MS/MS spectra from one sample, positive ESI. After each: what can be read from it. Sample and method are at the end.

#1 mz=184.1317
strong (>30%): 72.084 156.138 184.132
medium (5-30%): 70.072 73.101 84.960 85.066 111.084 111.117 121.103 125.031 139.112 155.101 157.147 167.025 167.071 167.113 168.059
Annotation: Best ion formula, uncertain: C10H18NO2+. Estimated probability 0.84. Retention time: 0.6 min.
Possible structures for C10H17NO2 [M+H]+ (probability): Methyprylon, CCC1(CC)C(=O)NCC(C)C1=O 26%; none of these 74%

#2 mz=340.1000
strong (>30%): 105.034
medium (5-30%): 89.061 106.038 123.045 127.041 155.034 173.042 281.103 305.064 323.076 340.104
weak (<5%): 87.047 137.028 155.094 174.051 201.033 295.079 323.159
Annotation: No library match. Tentative formulas, best first: C11H22N3O5S2+ (score 0.37, explains 91%). Low-mass fragments fit 89.061 C4H9O2+. Retention time: 0.7 min.

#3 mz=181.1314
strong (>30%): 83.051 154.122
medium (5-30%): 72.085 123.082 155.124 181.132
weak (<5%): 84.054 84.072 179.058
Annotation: Likely formula C10H16N2O ([M+H]+, ion C10H17N2O+). Estimated probability 0.87. Retention time: 0.8 min.
Possible structures for C10H16N2O [M+H]+ (probability): Rilmenidine, C1COC(NC(C2CC2)C2CC2)=N1 14%; none of these 86%

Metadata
Source given for the study: eudicotyledons
Acquired on: Maxis II q-TOF
Preparation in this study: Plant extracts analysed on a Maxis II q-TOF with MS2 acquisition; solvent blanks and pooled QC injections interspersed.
Material: main branch
Study: Various plant parts
Keywords: Euphorbia, LC-MS
MassIVE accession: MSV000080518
